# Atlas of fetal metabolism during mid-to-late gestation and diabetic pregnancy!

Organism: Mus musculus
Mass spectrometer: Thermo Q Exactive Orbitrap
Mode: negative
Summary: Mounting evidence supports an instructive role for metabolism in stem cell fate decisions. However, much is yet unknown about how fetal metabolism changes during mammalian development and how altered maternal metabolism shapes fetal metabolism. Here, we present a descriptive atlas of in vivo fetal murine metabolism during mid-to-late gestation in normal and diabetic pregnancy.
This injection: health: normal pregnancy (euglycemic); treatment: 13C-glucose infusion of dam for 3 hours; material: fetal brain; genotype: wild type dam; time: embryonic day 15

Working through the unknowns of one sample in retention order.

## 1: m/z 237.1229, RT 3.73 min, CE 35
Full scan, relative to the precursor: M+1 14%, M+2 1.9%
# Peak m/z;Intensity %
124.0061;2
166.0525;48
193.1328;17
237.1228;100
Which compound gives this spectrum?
Tentative composition C12H17N2O3-. A better scan would help confirm this.

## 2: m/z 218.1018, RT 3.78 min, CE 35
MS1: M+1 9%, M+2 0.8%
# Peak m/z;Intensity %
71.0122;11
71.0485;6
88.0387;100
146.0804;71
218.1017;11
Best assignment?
C9H17NO5, seen as [M-H]-; assigned to pantothenic acid, CC(C)(CO)C(O)C(=O)NCCC(=O)O.

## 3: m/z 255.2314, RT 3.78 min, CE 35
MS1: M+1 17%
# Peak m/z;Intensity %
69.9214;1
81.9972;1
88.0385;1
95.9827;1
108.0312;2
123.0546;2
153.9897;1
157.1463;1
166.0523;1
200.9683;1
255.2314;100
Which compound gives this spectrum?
Tentative composition C16H31O2-.

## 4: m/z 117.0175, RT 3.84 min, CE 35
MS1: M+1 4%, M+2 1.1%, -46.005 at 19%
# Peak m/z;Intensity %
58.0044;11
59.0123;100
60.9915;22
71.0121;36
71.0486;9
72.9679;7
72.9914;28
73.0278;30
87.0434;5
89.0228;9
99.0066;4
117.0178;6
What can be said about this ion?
Precursor loses CO2 to 73.0278, CH2O2 to 71.0121.

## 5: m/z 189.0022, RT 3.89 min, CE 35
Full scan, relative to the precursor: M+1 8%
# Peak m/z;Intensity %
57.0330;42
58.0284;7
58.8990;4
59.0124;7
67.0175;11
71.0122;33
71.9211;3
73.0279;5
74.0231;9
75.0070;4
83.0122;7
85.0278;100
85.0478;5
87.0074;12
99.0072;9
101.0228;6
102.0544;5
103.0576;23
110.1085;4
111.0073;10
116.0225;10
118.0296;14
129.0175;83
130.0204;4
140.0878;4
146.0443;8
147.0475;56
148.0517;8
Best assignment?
Tentative composition C6H5O7-. A better scan would help confirm this. Much of the strong signal is not assigned to this ion.

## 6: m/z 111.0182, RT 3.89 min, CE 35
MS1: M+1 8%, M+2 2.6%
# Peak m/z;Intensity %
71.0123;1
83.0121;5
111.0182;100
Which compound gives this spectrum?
Likely inorganic or metal-containing ion. A better scan would help confirm this.

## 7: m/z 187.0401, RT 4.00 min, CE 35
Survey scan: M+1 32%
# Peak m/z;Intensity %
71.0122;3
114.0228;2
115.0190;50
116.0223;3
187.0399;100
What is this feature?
No annotation.

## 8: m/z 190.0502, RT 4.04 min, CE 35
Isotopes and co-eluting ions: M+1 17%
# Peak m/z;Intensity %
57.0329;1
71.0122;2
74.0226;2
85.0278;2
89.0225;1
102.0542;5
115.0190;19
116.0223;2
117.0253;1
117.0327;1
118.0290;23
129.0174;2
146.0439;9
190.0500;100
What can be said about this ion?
Likely formula C10H9NO3 ([M-H]-, ion C10H8NO3-).
Peaks:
118.0290 C7H4NO- (loss of C3H4O2)
190.0500 C10H8NO3- (precursor)

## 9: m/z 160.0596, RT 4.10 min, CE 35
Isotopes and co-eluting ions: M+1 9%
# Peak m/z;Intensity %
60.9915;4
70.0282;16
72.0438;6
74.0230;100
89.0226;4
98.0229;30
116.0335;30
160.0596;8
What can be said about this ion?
Likely N-acetyl-threonine, CC(=O)NC(C(=O)O)C(C)O (C6H11NO4, [M-H]-). Much of the strong signal is not assigned to this ion.

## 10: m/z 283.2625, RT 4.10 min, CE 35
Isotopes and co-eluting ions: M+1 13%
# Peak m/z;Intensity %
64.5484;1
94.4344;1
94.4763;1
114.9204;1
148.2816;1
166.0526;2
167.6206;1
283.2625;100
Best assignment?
Composition C18H35O2-; not identified further. A better scan would help confirm this.

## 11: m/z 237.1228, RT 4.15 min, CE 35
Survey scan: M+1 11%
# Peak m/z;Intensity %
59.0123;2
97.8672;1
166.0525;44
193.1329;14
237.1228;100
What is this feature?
Tentative composition C12H17N2O3-. A better scan would help confirm this.

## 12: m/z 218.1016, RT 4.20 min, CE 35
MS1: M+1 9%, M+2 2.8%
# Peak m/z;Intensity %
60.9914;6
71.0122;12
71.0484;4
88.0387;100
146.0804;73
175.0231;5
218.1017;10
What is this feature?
Composition C9H16NO5-; not identified further.

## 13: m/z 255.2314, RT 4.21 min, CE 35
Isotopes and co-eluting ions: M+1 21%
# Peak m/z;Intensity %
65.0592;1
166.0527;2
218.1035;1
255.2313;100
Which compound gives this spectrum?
Tentative composition C16H31O2-.

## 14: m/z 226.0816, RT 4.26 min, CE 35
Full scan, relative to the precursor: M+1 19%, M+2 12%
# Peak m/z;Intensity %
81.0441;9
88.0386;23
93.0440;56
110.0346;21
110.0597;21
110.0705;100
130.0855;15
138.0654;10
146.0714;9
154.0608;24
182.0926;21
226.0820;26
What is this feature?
Likely formula C9H13N3O4 ([M-H]-, ion C9H12N3O4-).

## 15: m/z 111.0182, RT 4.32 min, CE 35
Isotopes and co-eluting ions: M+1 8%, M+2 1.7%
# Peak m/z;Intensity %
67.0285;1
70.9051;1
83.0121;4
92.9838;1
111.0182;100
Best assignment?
Likely inorganic or metal-containing ion. A better scan would help confirm this.

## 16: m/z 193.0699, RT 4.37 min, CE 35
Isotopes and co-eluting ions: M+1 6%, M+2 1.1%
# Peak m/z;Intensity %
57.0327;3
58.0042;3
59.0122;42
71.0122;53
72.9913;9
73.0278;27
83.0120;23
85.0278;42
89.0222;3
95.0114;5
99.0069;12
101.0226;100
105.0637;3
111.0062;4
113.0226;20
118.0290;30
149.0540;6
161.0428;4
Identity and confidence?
Tentative composition C7H13O6-. The call may need more than this one scan. Much of the strong signal is not assigned to this ion.

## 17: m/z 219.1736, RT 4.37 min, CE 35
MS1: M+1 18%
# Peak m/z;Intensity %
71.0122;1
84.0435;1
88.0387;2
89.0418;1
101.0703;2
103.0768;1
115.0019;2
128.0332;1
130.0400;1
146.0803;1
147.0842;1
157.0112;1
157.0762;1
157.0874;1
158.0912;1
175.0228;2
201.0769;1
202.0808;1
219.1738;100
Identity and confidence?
Tentative composition C15H23O-. A better scan would help confirm this.

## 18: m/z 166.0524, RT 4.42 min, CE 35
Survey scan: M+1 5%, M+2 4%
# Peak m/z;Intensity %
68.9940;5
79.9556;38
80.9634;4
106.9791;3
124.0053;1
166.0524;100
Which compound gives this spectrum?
Likely inorganic or metal-containing ion. A better scan would help confirm this.

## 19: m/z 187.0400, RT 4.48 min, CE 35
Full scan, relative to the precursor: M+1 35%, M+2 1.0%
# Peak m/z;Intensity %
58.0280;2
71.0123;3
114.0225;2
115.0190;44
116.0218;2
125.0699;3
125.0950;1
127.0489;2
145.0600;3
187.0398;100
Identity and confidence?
No confident match or formula.
